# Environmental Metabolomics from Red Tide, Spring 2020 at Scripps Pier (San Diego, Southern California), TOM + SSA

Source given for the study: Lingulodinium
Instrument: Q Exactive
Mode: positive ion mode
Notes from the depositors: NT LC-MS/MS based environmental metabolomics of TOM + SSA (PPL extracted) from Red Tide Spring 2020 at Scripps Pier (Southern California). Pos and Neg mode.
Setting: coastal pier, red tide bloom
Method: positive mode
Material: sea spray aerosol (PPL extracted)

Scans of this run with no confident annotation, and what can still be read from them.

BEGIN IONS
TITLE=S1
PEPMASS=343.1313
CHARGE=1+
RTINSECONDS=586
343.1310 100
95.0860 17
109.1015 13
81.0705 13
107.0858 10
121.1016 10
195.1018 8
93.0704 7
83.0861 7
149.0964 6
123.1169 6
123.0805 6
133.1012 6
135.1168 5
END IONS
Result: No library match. Ranked ion formulas (unconfirmed): C15H23N2O5S+ (score 0.15, explains 96%); C16H24O6P+ (score 0.11, explains 92%). Small ions: 149.0964 C10H13O+, 135.1168 C10H15+, 133.1012 C10H13+, 123.1169 C9H15+, 109.1015 C8H13+, 107.0858 C8H11+, 95.0860 C7H11+, 93.0704 C7H9+, 83.0861 C6H11+, 81.0705 C6H9+.

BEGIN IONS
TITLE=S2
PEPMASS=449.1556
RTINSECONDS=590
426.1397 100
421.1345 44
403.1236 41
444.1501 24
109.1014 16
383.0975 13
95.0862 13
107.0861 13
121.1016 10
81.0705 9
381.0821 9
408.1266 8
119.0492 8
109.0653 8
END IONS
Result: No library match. Formula: undetermined. Small ions: 109.1014 C8H13+, 109.0653 C7H9O+, 107.0861 C8H11+, 95.0862 C7H11+, 81.0705 C6H9+.

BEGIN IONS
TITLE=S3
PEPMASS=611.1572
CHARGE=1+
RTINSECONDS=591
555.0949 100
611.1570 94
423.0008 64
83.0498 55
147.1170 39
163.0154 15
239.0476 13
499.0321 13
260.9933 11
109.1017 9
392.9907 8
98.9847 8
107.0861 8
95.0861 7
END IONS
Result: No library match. Formula: undetermined. Small ions: 147.1170 C11H15+, 109.1017 C8H13+, 107.0861 C8H11+, 95.0861 C7H11+, 83.0498 C5H7O+.

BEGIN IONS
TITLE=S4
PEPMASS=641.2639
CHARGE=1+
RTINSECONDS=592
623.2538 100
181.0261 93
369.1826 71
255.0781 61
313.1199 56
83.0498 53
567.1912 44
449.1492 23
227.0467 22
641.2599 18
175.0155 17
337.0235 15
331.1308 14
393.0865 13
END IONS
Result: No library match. Formula: undetermined. Small ions: 83.0498 C5H7O+.

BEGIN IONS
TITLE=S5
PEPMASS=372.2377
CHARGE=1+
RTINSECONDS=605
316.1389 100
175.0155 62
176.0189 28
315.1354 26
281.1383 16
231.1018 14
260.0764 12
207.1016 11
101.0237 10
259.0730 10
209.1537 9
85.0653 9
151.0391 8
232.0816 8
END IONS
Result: Tentative composition C19H34NO6+. Much of the strong signal is not assigned to this ion.

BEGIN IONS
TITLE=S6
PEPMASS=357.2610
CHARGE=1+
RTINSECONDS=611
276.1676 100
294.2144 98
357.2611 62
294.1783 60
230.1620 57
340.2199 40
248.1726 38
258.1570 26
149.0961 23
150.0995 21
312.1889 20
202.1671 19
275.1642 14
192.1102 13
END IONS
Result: Composition C18H38NaO5+; not identified further. Another ion of the same compound would help confirm this.

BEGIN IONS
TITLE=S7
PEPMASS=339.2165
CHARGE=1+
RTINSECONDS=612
293.2109 100
275.1641 86 C17H23O3+ (loss of C2H8O2)
229.1587 74 C16H21O+ (loss of C3H10O4)
149.0961 61 C10H13O+ (loss of C9H18O4)
247.1692 44 C16H23O2+ (loss of C3H8O3)
201.1638 34 C15H21+ (loss of C4H10O5)
257.1535 28 C17H21O2+ (loss of C2H10O3)
191.1067 27 C12H15O2+ (loss of C7H16O3)
293.1748 26 C17H25O4+ (loss of C2H6O)
107.0859 17 C8H11+
219.1014 15
215.1431 14
187.1481 11 C14H19+ (loss of C5H12O5)
159.1169 11 C12H15+ (loss of C7H16O5)
END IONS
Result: Likely formula C19H30O5 ([M+H]+, ion C19H31O5+).

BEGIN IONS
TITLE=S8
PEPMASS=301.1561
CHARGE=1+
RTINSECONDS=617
175.0155 100 C6H8O4P+ (loss of C9H18)
273.1250 19 C13H22O4P+ (loss of C2H4)
203.0468 18 C8H12O4P+ (loss of C7H14)
301.1559 16 precursor
245.0937 13 C11H18O4P+ (loss of C4H8)
231.0782 4
266.2197 2
95.0497 1
95.0860 1
193.0261 1
END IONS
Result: Tentative composition C15H26O4P+.
Candidates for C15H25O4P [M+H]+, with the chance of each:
- butyl pentyl phenyl phosphate, CCCCCOP(=O)(OCCCC)Oc1ccccc1 (in silico), p=12%
- other, p=88%
